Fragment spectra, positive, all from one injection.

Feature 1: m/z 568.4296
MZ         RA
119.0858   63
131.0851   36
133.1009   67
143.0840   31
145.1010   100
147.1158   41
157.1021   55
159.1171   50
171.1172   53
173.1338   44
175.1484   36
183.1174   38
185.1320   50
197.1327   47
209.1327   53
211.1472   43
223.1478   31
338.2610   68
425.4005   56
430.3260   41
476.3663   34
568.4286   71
Low-mass fragments fit 171.1172 C13H15+, 159.1171 C12H15+, 157.1021 C12H13+, 145.1010 C11H13+, 133.1009 C10H13+, 131.0851 C10H11+, 119.0858 C9H11+. No confident formula. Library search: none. It comes off at 579 s.

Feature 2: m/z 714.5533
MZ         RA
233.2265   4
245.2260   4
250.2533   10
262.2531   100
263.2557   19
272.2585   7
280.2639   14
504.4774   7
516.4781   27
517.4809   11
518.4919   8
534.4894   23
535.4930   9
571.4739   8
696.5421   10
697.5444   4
Tentatively the lipid HexCer 34:2;O3 (C40H75NO9, [M+H]+). (p = 0.53). It comes off at 598 s.
Peaks: 233.2265: C17H29+; 245.2260: C18H29+; 250.2533: C17H32N+; 262.2531: C18H32N+; 272.2585: C16H34NO2+; 280.2639: C18H34NO+; 504.4774: C33H62NO2+; 516.4781: C34H62NO2+; 518.4919: C34H64NO2+; 534.4894: C34H64NO3+; 571.4739: C37H63O4+; 696.5421: C40H74NO8+ loss of H2O

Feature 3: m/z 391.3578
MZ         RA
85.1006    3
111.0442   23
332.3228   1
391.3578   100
Ion formula probably C26H47O2+. (p = 0.90). It comes off at 617 s.
Ranked candidates for C26H46O2 [M+H]+: 4-icosoxyphenol, CCCCCCCCCCCCCCCCCCCCOc1ccc(O)cc1 (22%); 3-icosoxyphenol, CCCCCCCCCCCCCCCCCCCCOc1cccc(O)c1 (14%); 1,4-Bis(decyloxy)benzene, CCCCCCCCCCOc1ccc(OCCCCCCCCCC)cc1 (6%); 1,2-bis(3,7-dimethyloctoxy)benzene, CC(C)CCCC(C)CCOc1ccccc1OCCC(C)CCCC(C)C (4%); 2-icosoxyphenol, CCCCCCCCCCCCCCCCCCCCOc1ccccc1O (3%); something else (51%)
Peaks: 85.1006: C6H13+; 111.0442: C6H7O2+; 391.3578: precursor

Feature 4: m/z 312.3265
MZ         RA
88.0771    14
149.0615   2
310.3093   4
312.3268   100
The ion is C20H42NO+. This scan alone may not settle the call. It comes off at 566 s.

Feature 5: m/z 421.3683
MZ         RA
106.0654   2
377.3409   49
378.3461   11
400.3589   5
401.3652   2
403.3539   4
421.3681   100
Ion formula probably C27H49O3+. Another ion of the same compound would help confirm this. (p = 0.53). It comes off at 603 s.
Peaks: 377.3409: C25H45O2+ loss of C2H4O; 421.3681: precursor

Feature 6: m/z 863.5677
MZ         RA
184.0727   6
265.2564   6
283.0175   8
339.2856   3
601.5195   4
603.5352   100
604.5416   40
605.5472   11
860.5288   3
C45H84O13P+; most likely C45H83O13P as [M+H]+. No structure assigned. (p = 0.81). It comes off at 526 s.
Peaks: 603.5352: C39H71O4+; 604.5416: C39H72O4+•

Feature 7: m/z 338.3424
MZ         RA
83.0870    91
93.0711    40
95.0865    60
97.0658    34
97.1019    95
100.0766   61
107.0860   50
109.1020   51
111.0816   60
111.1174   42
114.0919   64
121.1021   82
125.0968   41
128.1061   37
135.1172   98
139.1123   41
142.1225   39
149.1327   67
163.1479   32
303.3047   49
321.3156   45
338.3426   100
C22H44NO+; most likely C22H43NO as [M+H]+. No structure assigned. Class: Fatty Acyls. (p = 0.97). It comes off at 585 s.
Peaks: 95.0865: C7H11+; 97.0658: C6H9O+; 97.1019: C7H13+; 100.0766: C5H10NO+; 107.0860: C8H11+; 109.1020: C8H13+; 111.1174: C8H15+; 114.0919: C6H12NO+; 121.1021: C9H13+; 125.0968: C8H13O+; 135.1172: C10H15+; 139.1123: C9H15O+; 142.1225: C8H16NO+; 149.1327: C11H17+; 163.1479: C12H19+; 303.3047: C22H39+ loss of H2O + NH3; 321.3156: C22H41O+ loss of NH3; 338.3426: precursor

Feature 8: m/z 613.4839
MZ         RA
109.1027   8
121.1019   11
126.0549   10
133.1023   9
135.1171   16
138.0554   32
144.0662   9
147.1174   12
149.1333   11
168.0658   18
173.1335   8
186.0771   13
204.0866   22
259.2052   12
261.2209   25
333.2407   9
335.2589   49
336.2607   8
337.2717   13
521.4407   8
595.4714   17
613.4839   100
C39H65O5+; most likely C39H64O5 as [M+H]+. No structure assigned. (p = 0.71). It comes off at 554 s.
Peaks: 121.1019: C9H13+; 135.1171: C10H15+; 147.1174: C11H15+; 149.1333: C11H17+; 173.1335: C13H17+; 259.2052: C18H27O+; 261.2209: C18H29O+; 335.2589: C21H35O3+; 595.4714: C39H63O4+ loss of H2O; 613.4839: precursor

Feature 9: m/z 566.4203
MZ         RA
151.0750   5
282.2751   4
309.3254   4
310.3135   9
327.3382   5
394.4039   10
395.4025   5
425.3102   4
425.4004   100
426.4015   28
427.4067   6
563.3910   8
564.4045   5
Ion formula probably C34H57NNaO4+. Another ion of the same compound would help confirm this. (p = 0.73). It comes off at 572 s.
Peaks: 151.0750: C9H11O2+; 394.4039: C26H52NO+; 425.4004: C27H53O3+

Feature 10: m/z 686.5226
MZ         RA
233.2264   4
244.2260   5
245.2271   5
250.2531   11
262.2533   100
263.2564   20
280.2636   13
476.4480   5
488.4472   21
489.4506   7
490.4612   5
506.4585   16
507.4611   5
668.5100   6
Tentatively the lipid HexCer 32:2;O3 (C38H71NO9, [M+H]+). (p = 0.62). It comes off at 568 s.
Peaks: 233.2264: C17H29+; 245.2271: C18H29+; 250.2531: C17H32N+; 262.2533: C18H32N+; 280.2636: C18H34NO+; 476.4480: C31H58NO2+; 488.4472: C32H58NO2+; 490.4612: C32H60NO2+; 506.4585: C32H60NO3+; 668.5100: C38H70NO8+ loss of H2O

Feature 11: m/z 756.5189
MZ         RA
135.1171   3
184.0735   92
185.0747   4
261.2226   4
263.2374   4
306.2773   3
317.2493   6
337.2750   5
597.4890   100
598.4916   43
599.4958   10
Tentatively the lipid PE 36:4;O (C41H74NO9P, [M+H]+). (p = 0.61). It comes off at 550 s.
Peaks: 184.0735: C5H15NO4P+; 261.2226: C18H29O+; 263.2374: C18H31O+; 317.2493: C21H33O2+; 337.2750: C21H37O3+; 597.4890: C39H65O4+

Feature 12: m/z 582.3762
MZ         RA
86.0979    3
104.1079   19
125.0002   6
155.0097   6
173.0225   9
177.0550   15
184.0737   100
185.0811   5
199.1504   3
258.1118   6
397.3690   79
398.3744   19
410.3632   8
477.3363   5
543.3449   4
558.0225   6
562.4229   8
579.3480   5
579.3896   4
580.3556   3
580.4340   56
Tentatively the lipid LPS 22:0 (C28H56NO9P, [M+H]+). (p = 0.68). It comes off at 539 s.
Peaks: 104.1079: C5H14NO+; 125.0002: C2H6O4P+; 155.0097: C3H8O5P+; 177.0550: C10H9O3+; 184.0737: C5H15NO4P+; 185.0811: C9H13O4+; 258.1118: C15H16NO3+; 397.3690: C25H49O3+; 410.3632: C25H48NO3+; 477.3363: C25H50O6P+

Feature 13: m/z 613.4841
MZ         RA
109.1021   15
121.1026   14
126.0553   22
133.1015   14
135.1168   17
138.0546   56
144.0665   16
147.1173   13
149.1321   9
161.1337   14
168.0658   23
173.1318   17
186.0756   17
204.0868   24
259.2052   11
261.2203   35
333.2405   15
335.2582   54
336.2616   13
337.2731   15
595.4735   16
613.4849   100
Ion formula probably C39H65O5+. (p = 0.72). It comes off at 555 s.
Peaks: 109.1021: C8H13+; 133.1015: C10H13+; 135.1168: C10H15+; 147.1173: C11H15+; 149.1321: C11H17+; 173.1318: C13H17+; 259.2052: C18H27O+; 261.2203: C18H29O+; 335.2582: C21H35O3+; 337.2731: C21H37O3+; 595.4735: C39H63O4+ loss of H2O; 613.4849: precursor

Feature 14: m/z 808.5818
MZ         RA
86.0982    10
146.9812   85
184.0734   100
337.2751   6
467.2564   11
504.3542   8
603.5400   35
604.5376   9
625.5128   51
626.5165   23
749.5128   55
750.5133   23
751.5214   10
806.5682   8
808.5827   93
Tentatively the lipid PC 38:6 (C46H80NO8P, [M+H]+). The selected precursor is its M+2 isotope peak. (p = 0.58). It comes off at 540 s.

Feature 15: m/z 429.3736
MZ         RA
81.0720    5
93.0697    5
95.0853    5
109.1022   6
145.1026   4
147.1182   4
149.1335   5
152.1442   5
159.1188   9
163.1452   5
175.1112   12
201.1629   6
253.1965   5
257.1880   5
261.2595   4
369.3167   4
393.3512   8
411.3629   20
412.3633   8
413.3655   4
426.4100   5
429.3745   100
The ion is C29H49O2+. It comes off at 599 s.

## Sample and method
Source given for the study: food metagenome
Mass spectrometer: maXis
Material: food
Method: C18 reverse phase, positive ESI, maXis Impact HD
Extract: ethanol-water
Dataset: GFOP - Food - Plate1-26;28
